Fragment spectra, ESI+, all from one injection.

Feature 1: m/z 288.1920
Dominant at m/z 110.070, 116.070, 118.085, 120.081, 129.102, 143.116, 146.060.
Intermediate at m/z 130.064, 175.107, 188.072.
Small ions: 118.085 C5H12NO2+, 116.070 C5H10NO2+. RT 132 s.

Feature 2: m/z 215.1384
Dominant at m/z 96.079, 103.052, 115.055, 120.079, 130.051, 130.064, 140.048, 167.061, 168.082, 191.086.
Tentative composition C10H19N2O3+. May be an in-source fragment. RT 217 s.

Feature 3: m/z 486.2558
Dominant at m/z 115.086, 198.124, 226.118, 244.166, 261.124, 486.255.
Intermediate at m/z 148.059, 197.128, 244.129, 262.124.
Likely formula C21H35N5O8 ([M+H]+, ion C21H36N5O8+). Likely class: Polypeptides. A better scan would help confirm this. (p = 0.91). RT 124 s.
Assigned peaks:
- 486.255: C21H36N5O8+ precursor
- 244.129: C10H18N3O4+
- 226.118: C10H16N3O3+
- 197.128: C10H17N2O2+
- 115.086: C5H11N2O+

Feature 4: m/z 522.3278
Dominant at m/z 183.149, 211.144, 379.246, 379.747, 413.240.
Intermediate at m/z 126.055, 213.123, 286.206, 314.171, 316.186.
No confident match or formula. RT 276 s.

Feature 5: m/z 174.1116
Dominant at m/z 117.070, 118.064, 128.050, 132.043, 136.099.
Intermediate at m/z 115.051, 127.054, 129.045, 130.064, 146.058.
Tentative composition C8H16NO3+. Some main peaks are unassigned, so the spectrum may be mixed. RT 256 s.

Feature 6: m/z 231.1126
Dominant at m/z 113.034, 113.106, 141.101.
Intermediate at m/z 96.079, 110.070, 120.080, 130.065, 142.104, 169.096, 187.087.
Tentative formulas, best first: C13H15N2O2+ (score 0.73, explains 74%). Assuming C13H15N2O2+: peaks explained: 187.087 C11H11N2O+, 130.065 C9H8N+, 113.034 C4H5N2O2+, 96.079 C6H10N+. RT 129 s.

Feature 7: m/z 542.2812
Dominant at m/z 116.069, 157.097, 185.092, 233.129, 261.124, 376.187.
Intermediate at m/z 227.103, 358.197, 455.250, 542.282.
Small ions: 116.069 C5H10NO2+. RT 256 s.

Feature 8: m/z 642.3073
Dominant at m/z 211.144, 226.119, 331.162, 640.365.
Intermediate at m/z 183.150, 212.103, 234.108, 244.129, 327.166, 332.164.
Likely formula C27H43N7O11 ([M+H]+, ion C27H44N7O11+). A better scan would help confirm this. (p = 0.86). RT 251 s.
Assigned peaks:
- 211.144: C11H19N2O2+
- 183.150: C10H19N2O+

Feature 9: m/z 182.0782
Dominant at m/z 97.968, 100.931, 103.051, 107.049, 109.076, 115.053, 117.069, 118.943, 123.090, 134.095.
Not annotated. RT 114 s.

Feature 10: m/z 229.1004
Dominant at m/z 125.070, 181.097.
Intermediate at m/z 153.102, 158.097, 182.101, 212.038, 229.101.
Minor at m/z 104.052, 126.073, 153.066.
[M+H]+ of C10H16N2O2S; a weak lead is cyclo(methionylpropyl), CSCCC1NC(=O)C2CCCN2C1=O or something close to it. (p = 0.59). RT 198 s.
Chance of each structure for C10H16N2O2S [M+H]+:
- cyclo(methionylpropyl), CSCCC1NC(=O)C2CCCN2C1=O, p=0.59
- something else, p=0.41
Assigned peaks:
- 229.101: C10H17N2O2S+ precursor
- 181.097: C9H13N2O2+ (CH4S lost)
- 153.102: C8H13N2O+ (C2H4OS lost)
- 125.070: C6H9N2O+

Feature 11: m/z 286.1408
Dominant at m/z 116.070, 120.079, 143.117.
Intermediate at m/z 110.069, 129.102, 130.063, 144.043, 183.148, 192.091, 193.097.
Small ions: 116.070 C5H10NO2+. RT 140 s.

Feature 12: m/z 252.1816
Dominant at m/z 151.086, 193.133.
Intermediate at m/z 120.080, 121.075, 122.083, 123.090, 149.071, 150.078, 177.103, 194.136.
Unknown. RT 220 s.

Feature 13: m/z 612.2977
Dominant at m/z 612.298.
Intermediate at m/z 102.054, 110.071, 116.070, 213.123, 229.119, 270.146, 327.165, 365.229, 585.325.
Small ions: 116.070 C5H10NO2+, 102.054 C4H8NO2+. RT 245 s.

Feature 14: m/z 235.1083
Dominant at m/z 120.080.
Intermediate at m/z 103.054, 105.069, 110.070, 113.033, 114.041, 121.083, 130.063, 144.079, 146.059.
Tentative composition C12H15N2O3+. (p = 0.57). RT 117 s.
Assigned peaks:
- 146.059: C9H8NO+ (C3H7NO2 lost)
- 144.079: C10H10N+ (C2H5NO3 lost)
- 130.063: C9H8N+
- 113.033: C4H5N2O2+
- 105.069: C8H9+
- 103.054: C8H7+

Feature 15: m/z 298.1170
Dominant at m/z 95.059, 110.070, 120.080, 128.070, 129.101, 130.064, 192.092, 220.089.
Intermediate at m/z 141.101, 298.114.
Tentative formulas, best first: C16H16N3O3+ (score 0.76, explains 97%). Top candidate: [M+H]+ of C16H15N3O3. Assuming C16H16N3O3+: peaks explained: 130.064 C9H8N+, 128.070 C6H10NO2+, 110.070 C5H8N3+, 95.059 C5H7N2+. RT 128 s.

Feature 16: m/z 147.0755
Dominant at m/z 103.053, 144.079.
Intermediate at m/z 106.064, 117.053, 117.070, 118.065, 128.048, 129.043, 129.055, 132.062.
Small ions: 117.053 C5H9O3+. RT 274 s.

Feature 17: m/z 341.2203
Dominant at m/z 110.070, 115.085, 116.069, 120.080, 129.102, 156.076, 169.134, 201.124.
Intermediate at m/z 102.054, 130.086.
Tentative composition C16H29N4O4+. (p = 0.56). RT 224 s.
Chance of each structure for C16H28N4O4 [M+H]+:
- Pro-Lys-Pro, NCCCCC(NC(=O)C1CCCN1)C(=O)N1CCCC1C(=O)O, p=0.19
- prolylprolyllysine, NCCCCC(NC(=O)C1CCCN1C(=O)C1CCCN1)C(=O)O, p=0.04
- something else, p=0.77
Assigned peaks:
- 169.134: C9H17N2O+
- 156.076: C6H10N3O2+
- 130.086: C6H12NO2+
- 129.102: C6H13N2O+
- 116.069: C5H10NO2+
- 115.085: C5H11N2O+
- 110.070: C5H8N3+
- 102.054: C4H8NO2+

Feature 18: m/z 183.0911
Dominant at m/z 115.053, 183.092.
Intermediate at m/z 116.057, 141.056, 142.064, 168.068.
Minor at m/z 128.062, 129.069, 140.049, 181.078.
[M+H]+ of C12H10N2, probably Harman, Cc1nccc2c1[nH]c1ccccc12. Likely class: Harmala alkaloids. (p = 0.79). RT 260 s.
Chance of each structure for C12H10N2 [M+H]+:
- Harman, Cc1nccc2c1[nH]c1ccccc12, p=0.79
- something else, p=0.21
Assigned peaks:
- 183.092: C12H11N2+ precursor
- 142.064: C10H8N+ (C2H3N lost)
- 140.049: C10H6N+ (C2H5N lost)
- 115.053: C9H7+ (C3H4N2 lost)

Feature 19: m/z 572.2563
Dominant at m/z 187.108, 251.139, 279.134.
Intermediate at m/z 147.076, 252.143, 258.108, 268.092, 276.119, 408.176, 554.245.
Tentative formulas, best first: C25H44NNaO10P+ (score 0.32, explains 100%); C29H38N3O9+ (score 0.11, explains 100%). Neutral losses: H2O to 554.245. RT 131 s.

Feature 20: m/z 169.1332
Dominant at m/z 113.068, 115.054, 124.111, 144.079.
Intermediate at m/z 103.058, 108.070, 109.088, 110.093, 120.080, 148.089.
Tentative composition C9H17N2O+. The call may need more than this one scan. Some main peaks are unassigned, so the spectrum may be mixed. RT 164 s.

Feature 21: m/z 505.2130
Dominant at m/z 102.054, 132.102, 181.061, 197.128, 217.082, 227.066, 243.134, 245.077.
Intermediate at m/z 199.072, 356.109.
Tentative composition C20H33N4O11+. (p = 0.67). RT 164 s.
Assigned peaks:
- 197.128: C10H17N2O2+
- 181.061: C8H9N2O3+
- 132.102: C6H14NO2+
- 102.054: C4H8NO2+

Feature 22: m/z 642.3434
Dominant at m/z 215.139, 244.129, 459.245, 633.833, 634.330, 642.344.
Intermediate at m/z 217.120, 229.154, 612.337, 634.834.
Neutral losses: CH2O to 612.337. RT 218 s.

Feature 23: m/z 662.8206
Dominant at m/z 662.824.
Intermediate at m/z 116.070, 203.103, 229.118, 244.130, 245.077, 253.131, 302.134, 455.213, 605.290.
Small ions: 116.070 C5H10NO2+. RT 246 s.

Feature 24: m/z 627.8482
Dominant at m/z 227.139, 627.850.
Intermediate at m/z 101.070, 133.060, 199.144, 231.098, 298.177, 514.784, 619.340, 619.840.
Small ions: 101.070 C4H9N2O+. RT 228 s.

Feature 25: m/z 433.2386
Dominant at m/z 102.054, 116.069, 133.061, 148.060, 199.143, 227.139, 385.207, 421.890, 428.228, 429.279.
Small ions: 116.069 C5H10NO2+, 102.054 C4H8NO2+. RT 235 s.

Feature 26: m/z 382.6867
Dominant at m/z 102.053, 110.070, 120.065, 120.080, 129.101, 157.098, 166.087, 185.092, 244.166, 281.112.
Small ions: 102.053 C4H8NO2+. RT 227 s.

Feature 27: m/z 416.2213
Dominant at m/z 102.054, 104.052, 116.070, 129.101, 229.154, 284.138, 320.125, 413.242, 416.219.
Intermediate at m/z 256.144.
Small ions: 116.070 C5H10NO2+, 102.054 C4H8NO2+. RT 226 s.

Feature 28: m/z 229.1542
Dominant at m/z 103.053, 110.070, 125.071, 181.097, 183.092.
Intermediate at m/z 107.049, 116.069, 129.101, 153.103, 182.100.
Tentative composition C11H21N2O3+. A better scan would help confirm this. (p = 0.74). RT 216 s.
Assigned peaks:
- 181.097: C9H13N2O2+ (C2H8O lost)
- 153.103: C8H13N2O+ (C3H8O2 lost)
- 129.101: C6H13N2O+
- 125.071: C6H9N2O+
- 116.069: C5H10NO2+
- 107.049: C7H7O+
- 103.053: C8H7+

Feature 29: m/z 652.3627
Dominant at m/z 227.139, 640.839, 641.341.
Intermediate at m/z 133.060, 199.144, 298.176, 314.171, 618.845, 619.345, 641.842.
Tentative composition C30H50N7O9+. Some main peaks are unassigned, so the spectrum may be mixed. RT 223 s.

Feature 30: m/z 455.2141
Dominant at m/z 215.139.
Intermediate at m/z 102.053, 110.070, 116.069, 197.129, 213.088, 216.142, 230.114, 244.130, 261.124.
Likely formula C20H30N4O8 ([M+H]+, ion C20H31N4O8+). (p = 0.85). RT 149 s.
Chance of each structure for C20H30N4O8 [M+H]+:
- CC(C)C(NC(=O)C1CCCN1C(=O)C(CCC(=O)O)NC(=O)C1CCC(=O)N1)C(=O)O (in silico), p=0.13
- something else, p=0.87
Assigned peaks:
- 215.139: C10H19N2O3+
- 110.070: C5H8N3+

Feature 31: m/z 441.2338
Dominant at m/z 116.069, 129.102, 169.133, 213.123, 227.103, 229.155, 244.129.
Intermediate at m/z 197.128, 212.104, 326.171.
Likely formula C20H32N4O7 ([M+H]+, ion C20H33N4O7+). A better scan would help confirm this. (p = 0.91). RT 218 s.
Assigned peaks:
- 326.171: C15H24N3O5+
- 213.123: C10H17N2O3+
- 197.128: C10H17N2O2+
- 169.133: C9H17N2O+
- 129.102: C6H13N2O+
- 116.069: C5H10NO2+

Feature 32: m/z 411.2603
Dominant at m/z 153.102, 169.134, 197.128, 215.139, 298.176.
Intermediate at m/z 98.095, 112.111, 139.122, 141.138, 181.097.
Tentative composition C20H35N4O5+. (p = 0.77). RT 264 s.
Assigned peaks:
- 215.139: C10H19N2O3+
- 197.128: C10H17N2O2+
- 181.097: C9H13N2O2+
- 169.134: C9H17N2O+
- 153.102: C8H13N2O+
- 141.138: C8H17N2+
- 139.122: C8H15N2+
- 112.111: C7H14N+
- 98.095: C6H12N+

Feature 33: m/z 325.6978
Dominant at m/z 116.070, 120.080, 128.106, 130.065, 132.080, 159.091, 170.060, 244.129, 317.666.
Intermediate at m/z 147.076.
Small ions: 116.070 C5H10NO2+. RT 276 s.

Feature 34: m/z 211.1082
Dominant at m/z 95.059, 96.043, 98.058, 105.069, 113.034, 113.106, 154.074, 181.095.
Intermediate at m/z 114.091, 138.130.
Tentative composition C10H15N2O3+. A better scan would help confirm this. (p = 0.58). RT 134 s.
Assigned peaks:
- 181.095: C9H13N2O2+ (CH2O lost)
- 114.091: C6H12NO+ (C4H3NO2 lost)
- 113.106: C6H13N2+ (C4H2O3 lost)
- 113.034: C4H5N2O2+ (C6H10O lost)
- 105.069: C8H9+
- 98.058: C5H8NO+
- 96.043: C5H6NO+
- 95.059: C5H7N2+

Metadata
Sample origin: Photorhabdus or Xenorhabdus
Instrument: impact
Preparation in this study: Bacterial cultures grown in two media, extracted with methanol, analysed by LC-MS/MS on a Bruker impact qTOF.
Material: bacterial culture extract
Extract: methanol
Method: Bruker impact qTOF LC-MS/MS
Data set: PhotoXeno Thai screen
MassIVE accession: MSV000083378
